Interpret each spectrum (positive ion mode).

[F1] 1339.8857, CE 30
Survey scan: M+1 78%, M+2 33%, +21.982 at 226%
84.0445 : 3
126.0550 : 19 C6H8NO2+
144.0652 : 4
186.0759 : 5 C8H12NO4+
204.0870 : 26 C8H14NO5+
252.2688 : 9 C17H34N+
264.2686 : 100 C18H34N+
282.2788 : 11 C18H36NO+
304.1989 : 10
368.3889 : 3
614.6254 : 3
632.6384 : 32
956.7250 : 3
1118.7860 : 4
What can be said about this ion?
[M+H]+ of C68H126N2O23; a weak lead is GA1 d18:1/24:0, CCCCCCCCCCCCCC=CC(O)C(COC1OC(CO)C(OC2OC(CO)C(OC3OC(CO)C(O)C(OC4OC(CO)C(O)C(O)C4O)C3NC(C)=O)C(O)C2O)C(O)C1O)NC(=O)CCCCCCCCCCCCCCCCCCCCCCC or something close to it. Likely class: Sphingolipids. Observed at 6.8 min.
Candidates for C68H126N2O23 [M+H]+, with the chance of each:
  Gb4Cer d18:1/24:0, CCCCCCCCCCCCCC=CC(O)C(COC1OC(CO)C(OC2OC(CO)C(OC3OC(CO)C(O)C(OC4OC(CO)C(O)C(O)C4NC(C)=O)C3O)C(O)C2O)C(O)C1O)NC(=O)CCCCCCCCCCCCCCCCCCCCCCC, p=0.09
  GA1 d18:1/24:0, CCCCCCCCCCCCCC=CC(O)C(COC1OC(CO)C(OC2OC(CO)C(OC3OC(CO)C(O)C(OC4OC(CO)C(O)C(O)C4O)C3NC(C)=O)C(O)C2O)C(O)C1O)NC(=O)CCCCCCCCCCCCCCCCCCCCCCC, p=0.03
  not listed, p=0.88

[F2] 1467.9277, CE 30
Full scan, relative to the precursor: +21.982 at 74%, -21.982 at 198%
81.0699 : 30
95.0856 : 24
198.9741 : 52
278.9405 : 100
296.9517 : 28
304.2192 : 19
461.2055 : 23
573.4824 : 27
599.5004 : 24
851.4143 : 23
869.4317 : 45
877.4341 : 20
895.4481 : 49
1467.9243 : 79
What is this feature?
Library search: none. Formula: undetermined. Fragments with one fitting formula: 95.0856 C7H11+, 81.0699 C6H9+. Observed at 8.8 min.

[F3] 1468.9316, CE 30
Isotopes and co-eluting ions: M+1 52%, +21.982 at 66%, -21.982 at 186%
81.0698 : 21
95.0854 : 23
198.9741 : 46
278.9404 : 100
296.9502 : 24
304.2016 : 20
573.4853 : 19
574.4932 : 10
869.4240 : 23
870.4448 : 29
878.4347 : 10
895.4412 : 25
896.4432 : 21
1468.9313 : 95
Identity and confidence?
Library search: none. Formula: undetermined. Fragments with one fitting formula: 95.0854 C7H11+, 81.0698 C6H9+. Observed at 8.8 min.

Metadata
Species: Homo sapiens
Instrument: Thermo Q Exactive HF hybrid Orbitrap
Sample metadata: time: 6 days; method: reversed phase C18, positive mode; mass range: highmz; material: iPSC-derived cardiomyocytes; treatment: fatty acid supplementation; genotype: HADHA knockout
Data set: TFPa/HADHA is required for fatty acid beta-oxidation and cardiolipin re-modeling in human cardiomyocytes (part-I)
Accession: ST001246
